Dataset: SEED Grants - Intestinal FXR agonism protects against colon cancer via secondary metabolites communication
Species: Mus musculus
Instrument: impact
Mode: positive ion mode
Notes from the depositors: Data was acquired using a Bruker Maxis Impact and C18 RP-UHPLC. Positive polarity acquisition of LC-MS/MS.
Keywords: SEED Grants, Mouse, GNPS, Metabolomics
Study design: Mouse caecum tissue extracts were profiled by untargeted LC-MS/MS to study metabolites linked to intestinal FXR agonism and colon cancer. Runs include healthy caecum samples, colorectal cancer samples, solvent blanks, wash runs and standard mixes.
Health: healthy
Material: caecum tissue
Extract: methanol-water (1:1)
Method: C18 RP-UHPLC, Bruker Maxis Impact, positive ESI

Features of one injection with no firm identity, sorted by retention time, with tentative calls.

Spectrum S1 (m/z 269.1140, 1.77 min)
mz 92.052; rel 6
mz 105.105; rel 6
mz 107.070; rel 10; ion C4H11O3+
mz 115.052; rel 6
mz 117.067; rel 9
mz 119.075; rel 6
mz 120.074; rel 8
mz 124.039; rel 5; ion C6H6NO2+
mz 129.070; rel 6; ion C10H9+
mz 134.096; rel 100; ion C9H12N+
mz 144.089; rel 6
mz 151.051; rel 7; ion C7H7N2O2+
mz 160.072; rel 5
mz 167.021; rel 5
mz 178.085; rel 89; ion C10H12NO2+
mz 179.086; rel 10
mz 204.936; rel 8
mz 205.099; rel 36
mz 206.099; rel 5
mz 247.045; rel 6
mz 267.164; rel 5
Interpretation: Likely formula C12H16N2O5 ([M+H]+, ion C12H17N2O5+). Class: Carboxylic acids and derivatives. (p = 0.89).
Ranked candidates for C12H16N2O5 [M+H]+: NC(CCCCn1c(C=O)ccc1C(=O)O)C(=O)O (in silico) 19%; other 81%

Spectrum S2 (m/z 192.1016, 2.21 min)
mz 93.059; rel 1
mz 104.063; rel 2
mz 107.049; rel 11; ion C7H7O+
mz 107.072; rel 11; ion C7H9N+•
mz 108.081; rel 18; ion C7H10N+
mz 122.061; rel 21
mz 132.082; rel 5
mz 134.060; rel 43; ion C8H8NO+
mz 134.088; rel 2
mz 135.046; rel 6
mz 136.036; rel 2
mz 136.930; rel 1
mz 139.061; rel 2
mz 146.061; rel 6; ion C9H8NO+
mz 147.063; rel 2
mz 149.087; rel 4
mz 150.092; rel 30; ion C9H12NO+
mz 151.095; rel 7
mz 152.099; rel 2
mz 164.070; rel 12; ion C9H10NO2+
mz 165.079; rel 3
mz 172.955; rel 2
mz 174.092; rel 3; ion C11H12NO+
mz 174.131; rel 2
mz 175.095; rel 2
mz 181.074; rel 11
mz 182.073; rel 4
mz 192.102; rel 100; ion C11H14NO2+ (precursor)
Interpretation: The ion is C11H14NO2+. This scan alone may not settle the call. (p = 0.98)

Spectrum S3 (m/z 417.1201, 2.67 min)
mz 112.091; rel 6
mz 113.022; rel 13; ion C3H3N3O2+•
mz 122.071; rel 6; ion C6H8N3+
mz 137.107; rel 6; ion C8H13N2+
mz 139.086; rel 6; ion C7H11N2O+
mz 140.055; rel 6; ion C3H10NO5+
mz 143.114; rel 5
mz 145.061; rel 7
mz 146.065; rel 6
mz 158.097; rel 7; ion C11H12N+
mz 164.017; rel 6; ion C8H6NOS+
mz 165.006; rel 5
mz 185.094; rel 6; ion C11H14NaO+
mz 198.942; rel 7; ion C3N2NaO5S+
mz 199.087; rel 7
mz 200.048; rel 6
mz 202.149; rel 7
mz 219.089; rel 7
mz 225.120; rel 8
mz 232.093; rel 16; ion C8H14N3O5+
mz 287.106; rel 7; ion C12H19N2O4S+
mz 297.155; rel 6; ion C13H21N4O4+
mz 317.983; rel 6
mz 327.087; rel 20; ion C14H16N4NaO2S+
mz 333.131; rel 6
mz 339.415; rel 6
mz 371.117; rel 5
mz 417.122; rel 100; ion C17H22N4NaO5S+ (precursor)
Interpretation: Likely formula C17H22N4O5S ([M+Na]+, ion C17H22N4NaO5S+). This ion alone may not settle the call. (p = 0.88)

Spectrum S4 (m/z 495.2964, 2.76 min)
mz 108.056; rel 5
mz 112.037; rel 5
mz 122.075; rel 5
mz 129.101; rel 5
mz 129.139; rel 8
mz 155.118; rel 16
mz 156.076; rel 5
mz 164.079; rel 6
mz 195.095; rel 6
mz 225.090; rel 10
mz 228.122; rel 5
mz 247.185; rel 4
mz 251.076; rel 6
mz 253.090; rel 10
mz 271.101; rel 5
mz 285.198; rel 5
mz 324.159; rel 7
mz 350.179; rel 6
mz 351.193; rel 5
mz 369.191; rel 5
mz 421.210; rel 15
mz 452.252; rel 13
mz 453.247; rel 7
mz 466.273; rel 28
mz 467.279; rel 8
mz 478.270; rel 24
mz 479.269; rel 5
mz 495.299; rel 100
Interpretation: The ion is C28H39N4O4+. This scan alone may not settle the call.

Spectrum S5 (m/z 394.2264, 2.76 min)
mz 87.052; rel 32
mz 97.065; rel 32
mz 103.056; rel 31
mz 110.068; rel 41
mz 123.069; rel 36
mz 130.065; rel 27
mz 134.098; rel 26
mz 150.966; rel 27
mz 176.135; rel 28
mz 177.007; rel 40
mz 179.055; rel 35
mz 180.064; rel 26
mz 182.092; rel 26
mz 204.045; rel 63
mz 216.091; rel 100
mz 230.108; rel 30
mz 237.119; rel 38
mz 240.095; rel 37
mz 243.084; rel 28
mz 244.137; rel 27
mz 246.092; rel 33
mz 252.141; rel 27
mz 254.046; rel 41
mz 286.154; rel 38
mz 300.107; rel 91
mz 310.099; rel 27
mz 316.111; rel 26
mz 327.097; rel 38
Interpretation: Small ions: 130.065 C9H8N+, 97.065 C6H9O+.

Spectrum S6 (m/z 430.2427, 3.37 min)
mz 81.073; rel 5
mz 91.058; rel 4
mz 102.091; rel 9; ion C5H12NO+
mz 107.066; rel 4
mz 115.040; rel 13
mz 123.117; rel 18; ion C9H15+
mz 137.026; rel 5
mz 157.090; rel 3
mz 159.065; rel 28; ion C7H11O4+ from *CCOC(=O)CCC(=O)OC
mz 160.068; rel 4
mz 167.023; rel 3
mz 176.092; rel 6; ion C7H14NO4+
mz 177.055; rel 4; ion C10H9O3+
mz 178.071; rel 3
mz 179.022; rel 5
mz 187.085; rel 4
mz 216.123; rel 100; ion C10H18NO4+
mz 217.127; rel 9
mz 226.122; rel 6; ion C15H16NO+
mz 242.137; rel 5
mz 243.145; rel 7
mz 247.082; rel 3
mz 298.977; rel 3
mz 300.938; rel 3
mz 304.075; rel 4
mz 340.115; rel 4
mz 386.163; rel 4
mz 430.245; rel 4; ion C21H36NO8+ (precursor)
Interpretation: [M+H]+ of C21H35NO8, probably COC(=O)CCC(=O)OCCN1C(C)(C)CC(OC(=O)CCC(=O)OC)CC1(C)C. (p = 0.74).
Ranked candidates for C21H35NO8 [M+H]+: COC(=O)CCC(=O)OCCN1C(C)(C)CC(OC(=O)CCC(=O)OC)CC1(C)C 74%; other 26%

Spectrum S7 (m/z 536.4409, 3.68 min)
mz 91.054; rel 1; ion C7H7+
mz 98.035; rel 1; ion C3H4N3O+
mz 112.056; rel 1
mz 112.111; rel 2; ion C7H14N+
mz 129.104; rel 2
mz 166.054; rel 1
mz 177.013; rel 1
mz 213.125; rel 1
mz 303.139; rel 1
mz 394.172; rel 1
mz 415.495; rel 1
mz 430.331; rel 1
mz 445.351; rel 2
mz 447.354; rel 1
mz 448.340; rel 20; ion C27H46NO4+
mz 449.344; rel 6
mz 450.360; rel 1
mz 462.367; rel 2; ion C27H48N3O3+
mz 462.407; rel 1
mz 465.365; rel 9
mz 466.378; rel 1; ion C30H48N3O+
mz 501.392; rel 2
mz 501.432; rel 1
mz 518.429; rel 2
mz 519.415; rel 21; ion C31H55N2O4+
mz 520.420; rel 10
mz 521.422; rel 2
mz 536.441; rel 100; ion C31H58N3O4+ (precursor)
Interpretation: Likely formula C31H57N3O4 ([M+H]+, ion C31H58N3O4+). This scan alone may not settle the call. (p = 0.85).
Ranked candidates for C31H57N3O4 [M+H]+: CC(CCC(=O)NCCCNCCCCN)C1CCC2C3C(O)C(O)C4CC(O)CCC4(C)C3CCC12C (in silico) 11%; CC(CCC(=O)NCCCCNCCCN)C1CCC2C3C(O)C(O)C4CC(O)CCC4(C)C3CCC12C (in silico) 5%; other 84%

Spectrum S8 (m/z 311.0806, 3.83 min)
mz 92.051; rel 10
mz 108.045; rel 50; ion C6H6NO+
mz 109.047; rel 2
mz 110.060; rel 3
mz 124.050; rel 2
mz 127.050; rel 5; ion C5H7N2O2+
mz 141.054; rel 7
mz 154.061; rel 13; ion C6H8N3O2+ from *Nc1cc(OC)nc(OC)n1
mz 155.067; rel 6
mz 156.011; rel 31; ion C6H6NO2S+ from *S(=O)(=O)c1ccc(N)cc1
mz 156.077; rel 100; ion C6H10N3O2+ from *Nc1cc(OC)nc(OC)n1
mz 157.015; rel 4
mz 157.049; rel 2
mz 157.079; rel 9
mz 173.059; rel 11; ion C9H7N3O+•
mz 218.022; rel 11; ion C6H8N3O4S+ from *S(=O)(=O)Nc1cc(OC)nc(OC)n1
mz 230.079; rel 8
mz 245.104; rel 13; ion C12H13N4O2+
mz 246.107; rel 3
mz 311.082; rel 14; ion C12H15N4O4S+ (precursor)
Interpretation: [M+H]+ of C12H14N4O4S, probably Sulfadimethoxine, COc1cc(NS(=O)(=O)c2ccc(N)cc2)nc(OC)n1. Class: Benzene and substituted derivatives. (p = 0.79).
Ranked candidates for C12H14N4O4S [M+H]+: Sulfadimethoxine, COc1cc(NS(=O)(=O)c2ccc(N)cc2)nc(OC)n1 79%; sulphamoprine, COc1cc(OC)nc(NS(=O)(=O)c2ccc(N)cc2)n1 9%; Sulfadoxine, COc1ncnc(NS(=O)(=O)c2ccc(N)cc2)c1OC 5%; other 7%

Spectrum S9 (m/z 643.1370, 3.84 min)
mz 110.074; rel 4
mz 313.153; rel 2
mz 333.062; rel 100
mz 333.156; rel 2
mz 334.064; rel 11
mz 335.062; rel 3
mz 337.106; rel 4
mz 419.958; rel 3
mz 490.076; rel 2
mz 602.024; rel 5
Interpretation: Best ion formula, uncertain: C24H28N8NaO8S2+. (p = 0.79)

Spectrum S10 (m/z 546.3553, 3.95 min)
mz 110.072; rel 29; ion C5H8N3+
mz 111.074; rel 15
mz 140.073; rel 4
mz 156.076; rel 100; ion C6H10N3O2+
mz 157.081; rel 9
mz 180.100; rel 5
mz 184.073; rel 4
mz 223.127; rel 4
mz 240.130; rel 4
mz 263.134; rel 4
mz 295.123; rel 4; ion C21H15N2+
mz 304.779; rel 4
mz 306.129; rel 4
mz 321.928; rel 5
mz 377.004; rel 5
mz 427.874; rel 5
mz 430.184; rel 4
mz 430.691; rel 4
mz 432.922; rel 4
mz 445.158; rel 4
mz 493.602; rel 4
mz 500.348; rel 6; ion C29H46N3O4+
mz 510.338; rel 10
mz 511.339; rel 4
mz 528.342; rel 16; ion C30H46N3O5+
mz 529.349; rel 6
mz 544.334; rel 5
mz 546.353; rel 94; ion C30H48N3O6+ (precursor)
Interpretation: Likely formula C30H47N3O6 ([M+H]+, ion C30H48N3O6+). This scan alone may not settle the call. (p = 0.74)

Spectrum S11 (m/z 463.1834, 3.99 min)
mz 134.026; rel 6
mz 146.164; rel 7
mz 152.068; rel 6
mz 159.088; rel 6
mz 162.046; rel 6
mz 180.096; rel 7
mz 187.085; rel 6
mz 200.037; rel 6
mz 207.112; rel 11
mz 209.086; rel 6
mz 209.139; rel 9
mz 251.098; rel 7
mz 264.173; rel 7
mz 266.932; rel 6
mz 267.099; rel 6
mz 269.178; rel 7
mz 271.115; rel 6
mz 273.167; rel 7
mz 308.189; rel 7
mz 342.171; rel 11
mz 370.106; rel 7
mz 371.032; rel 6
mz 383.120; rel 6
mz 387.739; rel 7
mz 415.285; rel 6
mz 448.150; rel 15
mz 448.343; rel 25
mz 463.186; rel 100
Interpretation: Best ion formula, uncertain: C24H28N2NaO6+. This ion alone may not settle the call.

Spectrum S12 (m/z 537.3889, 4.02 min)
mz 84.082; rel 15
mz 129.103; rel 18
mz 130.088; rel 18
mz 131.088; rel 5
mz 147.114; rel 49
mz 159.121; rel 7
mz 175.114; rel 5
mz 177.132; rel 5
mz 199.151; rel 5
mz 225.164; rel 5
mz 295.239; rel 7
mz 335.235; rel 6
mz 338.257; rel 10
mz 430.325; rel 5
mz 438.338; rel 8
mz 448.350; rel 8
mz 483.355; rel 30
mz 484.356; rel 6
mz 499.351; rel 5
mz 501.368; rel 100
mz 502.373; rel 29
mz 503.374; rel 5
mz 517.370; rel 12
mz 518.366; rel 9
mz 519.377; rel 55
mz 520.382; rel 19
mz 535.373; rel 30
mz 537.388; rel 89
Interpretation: Likely formula C30H52N2O6 ([M+H]+, ion C30H53N2O6+).

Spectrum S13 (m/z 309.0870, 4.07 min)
mz 180.085; rel 3
mz 195.058; rel 3
mz 205.075; rel 6; ion C14H9N2+
mz 206.084; rel 26; ion C14H10N2+•
mz 207.091; rel 16; ion C14H11N2+
mz 208.075; rel 3
mz 221.074; rel 5
mz 232.065; rel 5
mz 234.079; rel 8
mz 235.087; rel 11; ion C15H11N2O+
mz 236.084; rel 5
mz 263.081; rel 100; ion C16H11N2O2+
mz 264.085; rel 18
mz 281.093; rel 7; ion C16H13N2O3+
mz 309.086; rel 5; ion C17H13N2O4+ (precursor)
Interpretation: [M+H]+ of C17H12N2O4, probably Flazin, O=C(O)c1cc2c([nH]c3ccccc32)c(-c2ccc(CO)o2)n1. (p = 0.80).
Ranked candidates for C17H12N2O4 [M+H]+: Flazin, O=C(O)c1cc2c([nH]c3ccccc32)c(-c2ccc(CO)o2)n1 80%; other 20%

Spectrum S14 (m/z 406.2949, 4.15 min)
mz 119.085; rel 4; ion C9H11+
mz 121.101; rel 6; ion C9H13+
mz 133.098; rel 5
mz 135.118; rel 4
mz 145.102; rel 5; ion C11H13+
mz 147.117; rel 9; ion C11H15+
mz 157.101; rel 7; ion C12H13+
mz 159.117; rel 9; ion C12H15+
mz 173.130; rel 5
mz 193.124; rel 3
mz 195.137; rel 6
mz 197.133; rel 4; ion C15H17+
mz 199.149; rel 4; ion C15H19+
mz 207.138; rel 4; ion C13H19O2+
mz 213.160; rel 4
mz 235.164; rel 3
mz 252.186; rel 3
mz 335.237; rel 5; ion C24H31O+
mz 341.248; rel 5; ion C23H33O2+
mz 343.263; rel 4; ion C23H35O2+
mz 353.248; rel 16; ion C24H33O2+
mz 354.255; rel 4
mz 360.291; rel 6
mz 370.269; rel 20
mz 371.274; rel 7
mz 388.284; rel 90; ion C24H38NO3+
mz 389.285; rel 24
mz 406.295; rel 100; ion C24H40NO4+ (precursor)
Interpretation: Likely formula C24H39NO4 ([M+H]+, ion C24H40NO4+). (p = 0.76).
Ranked candidates for C24H39NO4 [M+H]+: CC(CCC(=O)O)C1CCC2C3C(=NO)CC4CC(O)CCC4(C)C3CCC12C 13%; CC(CCC(=O)O)C1CCC2C3NC(=O)CC4CC(O)CCC4(C)C3CCC12C 10%; CC(CCC(=O)O)C1CCC2C3CCC4CC(O)CCC4(C)C3CC(=O)NC12C 6%; CC(CCC(=O)O)C1CCC2C3C(N)C(=O)C4CC(O)CCC4(C)C3CCC12C (in silico) 6%; CC(CCC(=O)O)C1CCC2C1(C)CCC1C3(C)CCC(O)CC3CC(=O)C12N 4%; other 61%

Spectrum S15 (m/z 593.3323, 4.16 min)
mz 285.165; rel 2
mz 343.165; rel 100; ion C19H23N2O4+
mz 344.170; rel 66
mz 345.176; rel 12
mz 346.171; rel 2
mz 466.230; rel 4
mz 467.238; rel 4
mz 468.248; rel 10; ion C26H34N3O5+
mz 469.257; rel 8
mz 470.263; rel 9; ion C26H36N3O5+
mz 591.315; rel 9
mz 593.330; rel 14; ion C33H45N4O6+ (precursor)
Interpretation: Likely formula C33H44N4O6 ([M+H]+, ion C33H45N4O6+). (p = 0.88).
Ranked candidates for C33H44N4O6 [M+H]+: CCC1=C(C)C(=O)NC1CC1=NC(=Cc2[nH]c(CC3NC(=O)C(CC)C3C)c(C)c2CCC(=O)O)C(CCC(=O)O)=C1C (in silico) 12%; CCC=C(C)C(Cc1[nH]c(C=C2N=C(CC3NC(=O)C(C)=C3CC)C(C)=C2CCC(=O)O)c(CCC(=O)O)c1C)NC=O 4%; other 84%

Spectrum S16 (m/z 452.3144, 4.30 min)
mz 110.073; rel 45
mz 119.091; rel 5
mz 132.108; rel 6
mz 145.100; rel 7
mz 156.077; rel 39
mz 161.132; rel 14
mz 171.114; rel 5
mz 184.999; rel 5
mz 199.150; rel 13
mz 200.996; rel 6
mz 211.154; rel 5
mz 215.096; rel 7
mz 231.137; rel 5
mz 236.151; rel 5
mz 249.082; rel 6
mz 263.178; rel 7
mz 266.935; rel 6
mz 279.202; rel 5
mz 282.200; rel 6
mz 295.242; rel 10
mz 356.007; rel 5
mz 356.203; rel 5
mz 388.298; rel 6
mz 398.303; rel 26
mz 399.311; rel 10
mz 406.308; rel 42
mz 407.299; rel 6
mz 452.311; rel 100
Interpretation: Precursor loses CH2O2 + H2O to 388.298. Small ions: 161.132 C12H17+.

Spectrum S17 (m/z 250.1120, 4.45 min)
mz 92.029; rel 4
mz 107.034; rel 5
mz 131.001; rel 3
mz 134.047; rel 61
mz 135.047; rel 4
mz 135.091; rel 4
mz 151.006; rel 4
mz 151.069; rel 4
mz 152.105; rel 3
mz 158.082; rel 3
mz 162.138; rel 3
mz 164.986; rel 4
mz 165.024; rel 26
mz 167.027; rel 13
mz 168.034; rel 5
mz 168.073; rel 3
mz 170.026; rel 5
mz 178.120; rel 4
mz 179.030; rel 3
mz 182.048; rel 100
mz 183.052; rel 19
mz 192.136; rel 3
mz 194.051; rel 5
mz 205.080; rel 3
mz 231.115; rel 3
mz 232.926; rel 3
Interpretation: Best ion formula, uncertain: C11H16N5S+. This scan alone may not settle the call.

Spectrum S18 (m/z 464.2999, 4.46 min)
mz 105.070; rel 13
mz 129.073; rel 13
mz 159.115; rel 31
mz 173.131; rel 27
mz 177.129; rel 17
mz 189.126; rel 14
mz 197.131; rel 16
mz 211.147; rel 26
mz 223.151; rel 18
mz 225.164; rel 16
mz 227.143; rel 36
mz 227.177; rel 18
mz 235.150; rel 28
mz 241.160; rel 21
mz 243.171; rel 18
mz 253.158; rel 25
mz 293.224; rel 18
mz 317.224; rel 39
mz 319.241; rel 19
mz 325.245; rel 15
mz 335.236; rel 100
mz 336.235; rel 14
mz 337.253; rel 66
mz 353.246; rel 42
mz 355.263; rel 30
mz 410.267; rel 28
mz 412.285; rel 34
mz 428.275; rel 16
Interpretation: The ion is C26H42NO6+.

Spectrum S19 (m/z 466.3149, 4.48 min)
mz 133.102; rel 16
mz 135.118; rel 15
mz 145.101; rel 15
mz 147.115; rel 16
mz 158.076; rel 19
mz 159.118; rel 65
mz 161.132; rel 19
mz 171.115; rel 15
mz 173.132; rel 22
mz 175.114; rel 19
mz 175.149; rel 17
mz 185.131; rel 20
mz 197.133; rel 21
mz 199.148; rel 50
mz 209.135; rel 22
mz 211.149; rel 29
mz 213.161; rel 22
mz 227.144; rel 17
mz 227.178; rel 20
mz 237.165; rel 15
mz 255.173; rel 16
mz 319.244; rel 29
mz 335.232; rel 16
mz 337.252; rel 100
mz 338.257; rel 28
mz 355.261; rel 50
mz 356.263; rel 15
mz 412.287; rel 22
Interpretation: The ion is C26H44NO6+. This scan alone may not settle the call.
